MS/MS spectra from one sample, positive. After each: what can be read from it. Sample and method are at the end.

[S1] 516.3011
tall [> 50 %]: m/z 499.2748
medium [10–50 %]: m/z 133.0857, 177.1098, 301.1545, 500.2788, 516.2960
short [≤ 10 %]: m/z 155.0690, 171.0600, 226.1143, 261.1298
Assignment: Neutral losses: NH3 to 499.2748. It comes off at 206 s.

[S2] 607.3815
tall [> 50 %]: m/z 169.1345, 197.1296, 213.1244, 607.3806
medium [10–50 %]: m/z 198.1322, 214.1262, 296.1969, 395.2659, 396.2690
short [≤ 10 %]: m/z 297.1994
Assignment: Tentatively CC(C)C(NC(=O)C1CCCN1)C(=O)NC(C(=O)NC(C(=O)N1CCCC1C(=O)N1CCCC1C(=O)O)C(C)C)C(C)C or a related isomer (C30H50N6O7, [M+H]+). Class: Polypeptides. It comes off at 209 s.
Chance of each structure for C30H50N6O7 [M+H]+: CC(C)C(NC(=O)C1CCCN1)C(=O)NC(C(=O)NC(C(=O)N1CCCC1C(=O)N1CCCC1C(=O)O)C(C)C)C(C)C: 0.64; CC(C)C(N)C(=O)N1CCCC1C(=O)NC(C(=O)NC(C(=O)N1CCCC1C(=O)N1CCCC1C(=O)O)C(C)C)C(C)C (in silico): 0.04; something else: 0.32
Fragment ions: m/z 169.1345 C9H17N2O+; m/z 197.1296 C10H17N2O2+; m/z 213.1244 C10H17N2O3+; m/z 296.1969 C15H26N3O3+; m/z 395.2659 C20H35N4O4+; m/z 607.3806 C30H51N6O7+ (precursor)

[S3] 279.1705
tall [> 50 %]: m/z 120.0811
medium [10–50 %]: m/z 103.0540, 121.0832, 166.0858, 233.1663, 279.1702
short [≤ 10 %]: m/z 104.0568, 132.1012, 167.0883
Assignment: Tentatively 2-[[(2S)-2-amino-3-phenylpropanoyl]amino]hexanoic acid, CCCCC(NC(=O)C(N)Cc1ccccc1)C(=O)O or a related isomer (C15H22N2O3, [M+H]+). Class: Carboxylic acids and derivatives. It comes off at 210 s.
Fragment ions: m/z 103.0540 C8H7+; m/z 120.0811 C8H10N+; m/z 132.1012 C6H14NO2+; m/z 166.0858 C9H12NO2+; m/z 233.1663 C14H21N2O+; m/z 279.1702 C15H23N2O3+ (precursor)

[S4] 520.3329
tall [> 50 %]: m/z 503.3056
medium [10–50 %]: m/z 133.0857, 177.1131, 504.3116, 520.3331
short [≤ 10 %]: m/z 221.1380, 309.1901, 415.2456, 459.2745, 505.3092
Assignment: [M+NH4]+ of C22H46O12, probably undecaethylene glycol, OCCOCCOCCOCCOCCOCCOCCOCCOCCOCCOCCO. Class: Organooxygen compounds. It comes off at 213 s.
Chance of each structure for C22H46O12 [M+NH4]+: undecaethylene glycol, OCCOCCOCCOCCOCCOCCOCCOCCOCCOCCOCCO: 0.82; something else: 0.18
Fragment ions: m/z 133.0857 C6H13O3+; m/z 177.1131 C8H17O4+; m/z 221.1380 C10H21O5+; m/z 503.3056 C22H47O12+; m/z 520.3331 C22H50NO12+ (precursor)

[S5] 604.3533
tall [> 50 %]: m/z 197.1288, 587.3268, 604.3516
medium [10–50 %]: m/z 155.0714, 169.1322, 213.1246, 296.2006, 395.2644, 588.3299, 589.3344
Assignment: Ion formula probably C26H54NO14+. It comes off at 215 s.
Chance of each structure for C26H50O14 [M+NH4]+: OCCOCCOCCOCCOCCOC1COC2C(OCCOCCOCCOCCOCCO)COC12 (in silico): 0.08; O=C(CCCCC(=O)OCCOCCOCCOCCOCCO)OCCOCCOCCOCCOCCO (in silico): 0.03; something else: 0.89
Fragment ions: m/z 155.0714 C8H11O3+; m/z 296.2006 C20H26NO+; m/z 395.2644 C19H39O8+; m/z 587.3268 C26H51O14+; m/z 604.3516 C26H54NO14+ (precursor)

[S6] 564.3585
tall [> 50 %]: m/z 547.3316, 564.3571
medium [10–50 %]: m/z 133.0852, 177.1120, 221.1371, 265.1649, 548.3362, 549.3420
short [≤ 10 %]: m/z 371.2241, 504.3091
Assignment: [M+NH4]+ of C24H50O13, probably dodecaethylene glycol, OCCOCCOCCOCCOCCOCCOCCOCCOCCOCCOCCOCCO. It comes off at 216 s.
Chance of each structure for C24H50O13 [M+NH4]+: dodecaethylene glycol, OCCOCCOCCOCCOCCOCCOCCOCCOCCOCCOCCOCCO: 0.77; something else: 0.23
Fragment ions: m/z 133.0852 C6H13O3+; m/z 177.1120 C8H17O4+; m/z 221.1371 C10H21O5+; m/z 265.1649 C12H25O6+; m/z 547.3316 C24H51O13+; m/z 564.3571 C24H54NO13+ (precursor)

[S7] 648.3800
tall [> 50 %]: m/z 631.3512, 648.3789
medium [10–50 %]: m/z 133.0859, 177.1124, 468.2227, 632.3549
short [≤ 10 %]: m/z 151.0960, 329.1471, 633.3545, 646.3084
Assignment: Ion C28H58NO15+, likely [M+NH4]+ of C28H54O15; structure open. A better scan would help confirm this. It comes off at 219 s.
Chance of each structure for C28H54O15 [M+NH4]+: OCCOCCOCCOCCOCCOCCOC1COC2C(OCCOCCOCCOCCOCCO)COC12 (in silico): 0.07; O=C(O)CCCCC(=O)OCCOCCOCCOCCOCCOCCOCCOCCOCCOCCOCCO: 0.04; something else: 0.89
Fragment ions: m/z 133.0859 C6H13O3+; m/z 151.0960 C6H15O4+; m/z 177.1124 C8H17O4+; m/z 631.3512 C28H55O15+; m/z 648.3789 C28H58NO15+ (precursor)

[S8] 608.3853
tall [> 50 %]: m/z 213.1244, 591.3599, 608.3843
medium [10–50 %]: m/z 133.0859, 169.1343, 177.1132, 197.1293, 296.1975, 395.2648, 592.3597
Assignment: Ion formula probably C26H58NO14+. It comes off at 220 s.

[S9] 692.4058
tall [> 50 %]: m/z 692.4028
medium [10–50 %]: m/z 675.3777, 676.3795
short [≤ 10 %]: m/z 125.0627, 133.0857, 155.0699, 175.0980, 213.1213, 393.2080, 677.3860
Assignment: Ion C30H62NO16+, likely [M+NH4]+ of C30H58O16; structure open. A better scan would help confirm this. It comes off at 222 s.
Chance of each structure for C30H58O16 [M+NH4]+: OCCOCCOCCOCCOCCOCCOC1COC2C(OCCOCCOCCOCCOCCOCCO)COC12 (in silico): 0.07; O=C(O)CCCCC(=O)OCCOCCOCCOCCOCCOCCOCCOCCOCCOCCOCCOCCO: 0.03; O=C(CCCCC(=O)OCCOCCOCCOCCOCCOCCO)OCCOCCOCCOCCOCCOCCO (in silico): 0.03; something else: 0.87
Fragment ions: m/z 133.0857 C6H13O3+; m/z 155.0699 C8H11O3+; m/z 175.0980 C8H15O4+; m/z 675.3777 C30H59O16+; m/z 692.4028 C30H62NO16+ (precursor)

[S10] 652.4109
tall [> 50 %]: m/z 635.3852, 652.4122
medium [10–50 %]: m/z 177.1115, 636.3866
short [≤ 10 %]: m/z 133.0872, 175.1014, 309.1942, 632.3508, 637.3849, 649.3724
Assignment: [M+NH4]+ of C28H58O15, probably HO-PEG14-OH, OCCOCCOCCOCCOCCOCCOCCOCCOCCOCCOCCOCCOCCOCCO. It comes off at 223 s.
Chance of each structure for C28H58O15 [M+NH4]+: HO-PEG14-OH, OCCOCCOCCOCCOCCOCCOCCOCCOCCOCCOCCOCCOCCOCCO: 0.79; something else: 0.21
Fragment ions: m/z 133.0872 C6H13O3+; m/z 177.1115 C8H17O4+; m/z 635.3852 C28H59O15+; m/z 652.4122 C28H62NO15+ (precursor)

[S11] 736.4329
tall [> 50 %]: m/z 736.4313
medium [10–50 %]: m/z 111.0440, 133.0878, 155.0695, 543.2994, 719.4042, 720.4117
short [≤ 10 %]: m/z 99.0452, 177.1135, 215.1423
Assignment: Neutral losses: NH3 to 719.4042. Small ions: 99.0452 C5H7O2+. Ranked ion formulas (unconfirmed): C45H58N3O6+ 0.18; C38H62N3O11+ 0.09. It comes off at 227 s.

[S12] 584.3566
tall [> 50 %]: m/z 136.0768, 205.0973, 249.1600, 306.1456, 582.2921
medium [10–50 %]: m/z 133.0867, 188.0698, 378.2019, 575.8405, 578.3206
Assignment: No annotation. It comes off at 239 s.

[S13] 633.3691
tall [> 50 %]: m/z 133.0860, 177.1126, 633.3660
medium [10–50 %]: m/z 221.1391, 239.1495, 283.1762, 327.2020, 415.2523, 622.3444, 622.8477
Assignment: Ion formula probably C28H57O15+. It comes off at 242 s.
Chance of each structure for C28H56O15 [M+H]+: COC(=O)CCOCCOCCOCCOCCOCCOCCOCCOCCOCCOCCOCCOCCO: 0.40; something else: 0.60
Fragment ions: m/z 133.0860 C6H13O3+; m/z 177.1126 C8H17O4+; m/z 221.1391 C10H21O5+; m/z 239.1495 C10H23O6+; m/z 283.1762 C12H27O7+; m/z 327.2020 C14H31O8+; m/z 415.2523 C18H39O10+; m/z 633.3660 C28H57O15+ (precursor)

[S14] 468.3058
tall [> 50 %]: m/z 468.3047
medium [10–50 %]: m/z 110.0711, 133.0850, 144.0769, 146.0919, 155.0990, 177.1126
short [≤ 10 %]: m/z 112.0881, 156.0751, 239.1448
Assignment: Ion formula probably C24H42N3O6+. A better scan would help confirm this. It comes off at 257 s.
Fragment ions: m/z 110.0711 C5H8N3+; m/z 112.0881 C5H10N3+; m/z 144.0769 C5H10N3O2+; m/z 146.0919 C5H12N3O2+; m/z 239.1448 C17H19O+; m/z 468.3047 C24H42N3O6+ (precursor)

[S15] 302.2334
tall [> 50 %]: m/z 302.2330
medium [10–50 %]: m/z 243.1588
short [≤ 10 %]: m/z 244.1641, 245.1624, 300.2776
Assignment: The ion is C16H32NO4+. A better scan would help confirm this. It comes off at 272 s.
Fragment ions: m/z 243.1588 C13H23O4+; m/z 302.2330 C16H32NO4+ (precursor)

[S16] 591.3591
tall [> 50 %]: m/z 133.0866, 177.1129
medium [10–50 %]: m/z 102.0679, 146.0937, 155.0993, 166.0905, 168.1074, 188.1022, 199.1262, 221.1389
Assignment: [M+H]+ of C26H54O14; best candidate, uncertain: HO-PEG13-OH, OCCOCCOCCOCCOCCOCCOCCOCCOCCOCCOCCOCCOCCO. Class: Organooxygen compounds. It comes off at 278 s.
Chance of each structure for C26H54O14 [M+H]+: HO-PEG13-OH, OCCOCCOCCOCCOCCOCCOCCOCCOCCOCCOCCOCCOCCO: 0.58; something else: 0.42
Fragment ions: m/z 133.0866 C6H13O3+; m/z 177.1129 C8H17O4+; m/z 221.1389 C10H21O5+

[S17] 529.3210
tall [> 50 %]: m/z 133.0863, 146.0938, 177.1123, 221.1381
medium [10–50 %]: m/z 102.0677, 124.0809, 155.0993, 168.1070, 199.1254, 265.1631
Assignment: Ion formula probably C24H49O12+. This ion alone may not settle the call. It comes off at 288 s.
Fragment ions: m/z 133.0863 C6H13O3+; m/z 177.1123 C8H17O4+; m/z 221.1381 C10H21O5+; m/z 265.1631 C12H25O6+

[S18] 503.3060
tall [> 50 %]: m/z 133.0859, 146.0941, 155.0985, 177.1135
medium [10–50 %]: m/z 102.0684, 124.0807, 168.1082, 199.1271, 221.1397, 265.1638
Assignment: [M+H]+ of C22H46O12, probably undecaethylene glycol, OCCOCCOCCOCCOCCOCCOCCOCCOCCOCCOCCO. It comes off at 288 s.
Chance of each structure for C22H46O12 [M+H]+: undecaethylene glycol, OCCOCCOCCOCCOCCOCCOCCOCCOCCOCCOCCO: 0.79; something else: 0.21
Fragment ions: m/z 133.0859 C6H13O3+; m/z 177.1135 C8H17O4+; m/z 221.1397 C10H21O5+; m/z 265.1638 C12H25O6+

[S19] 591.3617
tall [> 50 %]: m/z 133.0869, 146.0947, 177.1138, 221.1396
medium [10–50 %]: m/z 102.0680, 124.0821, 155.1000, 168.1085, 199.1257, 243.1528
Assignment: [M+H]+ of C26H54O14; best candidate, uncertain: HO-PEG13-OH, OCCOCCOCCOCCOCCOCCOCCOCCOCCOCCOCCOCCOCCO. Class: Organooxygen compounds. It comes off at 292 s.
Chance of each structure for C26H54O14 [M+H]+: HO-PEG13-OH, OCCOCCOCCOCCOCCOCCOCCOCCOCCOCCOCCOCCOCCO: 0.59; something else: 0.41
Fragment ions: m/z 133.0869 C6H13O3+; m/z 177.1138 C8H17O4+; m/z 221.1396 C10H21O5+

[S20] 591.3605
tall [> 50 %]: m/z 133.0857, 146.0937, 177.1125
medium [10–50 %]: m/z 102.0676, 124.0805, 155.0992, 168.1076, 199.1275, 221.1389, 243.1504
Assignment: [M+H]+ of C26H54O14; best candidate, uncertain: HO-PEG13-OH, OCCOCCOCCOCCOCCOCCOCCOCCOCCOCCOCCOCCOCCO. It comes off at 294 s.
Chance of each structure for C26H54O14 [M+H]+: HO-PEG13-OH, OCCOCCOCCOCCOCCOCCOCCOCCOCCOCCOCCOCCOCCO: 0.58; something else: 0.42
Fragment ions: m/z 133.0857 C6H13O3+; m/z 177.1125 C8H17O4+; m/z 221.1389 C10H21O5+

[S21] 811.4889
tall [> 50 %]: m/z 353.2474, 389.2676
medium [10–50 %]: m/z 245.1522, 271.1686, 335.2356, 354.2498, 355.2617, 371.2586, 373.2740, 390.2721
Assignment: Ion C36H75O19+, likely [M+H]+ of C36H74O19; structure open. A better scan would help confirm this. It comes off at 295 s.
Chance of each structure for C36H74O19 [M+H]+: OCCOCCOCCOCCOCCOCCOCCOCCOCCOCCOCCOCCOCCOCCOCCOCCOCCOCCO: 0.34; something else: 0.66
Fragment ions: m/z 245.1522 C16H21O2+; m/z 271.1686 C18H23O2+; m/z 335.2356 C24H31O+; m/z 353.2474 C24H33O2+; m/z 355.2617 C24H35O2+; m/z 371.2586 C24H35O3+; m/z 373.2740 C24H37O3+; m/z 389.2676 C24H37O4+

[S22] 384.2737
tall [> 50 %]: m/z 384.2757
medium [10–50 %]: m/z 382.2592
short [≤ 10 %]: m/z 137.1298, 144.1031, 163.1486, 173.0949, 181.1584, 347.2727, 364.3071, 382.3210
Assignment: Ion formula probably C21H38NO5+. A better scan would help confirm this. It comes off at 301 s.

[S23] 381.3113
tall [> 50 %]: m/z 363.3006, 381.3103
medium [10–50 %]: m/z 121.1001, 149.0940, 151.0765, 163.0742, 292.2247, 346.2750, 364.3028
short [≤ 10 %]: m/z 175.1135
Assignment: Ion formula probably C22H41N2O3+. It comes off at 306 s.
Fragment ions: m/z 121.1001 C9H13+; m/z 151.0765 C9H11O2+; m/z 163.0742 C10H11O2+; m/z 175.1135 C12H15O+; m/z 346.2750 C22H36NO2+; m/z 363.3006 C22H39N2O2+; m/z 381.3103 C22H41N2O3+ (precursor)

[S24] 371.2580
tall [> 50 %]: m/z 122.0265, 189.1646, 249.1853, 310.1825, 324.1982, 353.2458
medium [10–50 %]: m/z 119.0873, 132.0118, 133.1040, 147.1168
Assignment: Ion formula probably C24H35O3+. It comes off at 308 s.

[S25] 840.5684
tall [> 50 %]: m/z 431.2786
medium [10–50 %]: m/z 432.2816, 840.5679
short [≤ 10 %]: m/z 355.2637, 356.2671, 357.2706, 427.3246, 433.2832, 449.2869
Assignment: Ion formula probably C48H80NaO10+. What was isolated is the M+1 isotope of that ion. It comes off at 313 s.

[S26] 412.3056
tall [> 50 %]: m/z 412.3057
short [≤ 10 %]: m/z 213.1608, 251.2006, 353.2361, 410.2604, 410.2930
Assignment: Ion formula probably C23H42NO5+. A better scan would help confirm this. It comes off at 314 s.

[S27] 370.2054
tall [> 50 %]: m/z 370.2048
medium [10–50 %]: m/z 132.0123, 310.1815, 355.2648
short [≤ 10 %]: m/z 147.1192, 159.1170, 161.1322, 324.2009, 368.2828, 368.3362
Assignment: Ion C19H32NO4S+, likely [M+H]+ of C19H31NO4S; structure open. A better scan would help confirm this. It comes off at 318 s.
Fragment ions: m/z 132.0123 C4H6NO2S+; m/z 147.1192 C8H19S+; m/z 159.1170 C12H15+; m/z 161.1322 C12H17+; m/z 310.1815 C17H28NO2S+; m/z 324.2009 C18H30NO2S+; m/z 370.2048 C19H32NO4S+ (precursor)

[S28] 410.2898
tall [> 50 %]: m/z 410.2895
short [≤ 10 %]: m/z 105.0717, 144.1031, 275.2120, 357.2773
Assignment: Ion formula probably C23H40NO5+. A better scan would help confirm this. It comes off at 321 s.

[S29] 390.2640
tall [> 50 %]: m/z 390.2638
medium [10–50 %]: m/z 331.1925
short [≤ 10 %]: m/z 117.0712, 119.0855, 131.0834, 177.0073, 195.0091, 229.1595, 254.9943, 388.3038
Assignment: Ion formula probably C23H36NO4+. It comes off at 331 s.
Fragment ions: m/z 117.0712 C9H9+; m/z 119.0855 C9H11+; m/z 229.1595 C16H21O+; m/z 331.1925 C20H27O4+; m/z 390.2638 C23H36NO4+ (precursor)

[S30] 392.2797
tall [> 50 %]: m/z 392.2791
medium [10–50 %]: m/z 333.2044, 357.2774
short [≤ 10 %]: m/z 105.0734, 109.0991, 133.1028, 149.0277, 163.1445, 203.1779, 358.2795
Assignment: Ion formula probably C23H38NO4+. A better scan would help confirm this. It comes off at 353 s.

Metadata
Organism: Homo sapiens
Instrument: maXis
Study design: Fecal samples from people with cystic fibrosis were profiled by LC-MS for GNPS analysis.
Material: feces
Clinical group: cystic fibrosis
Study: CF Fecal study
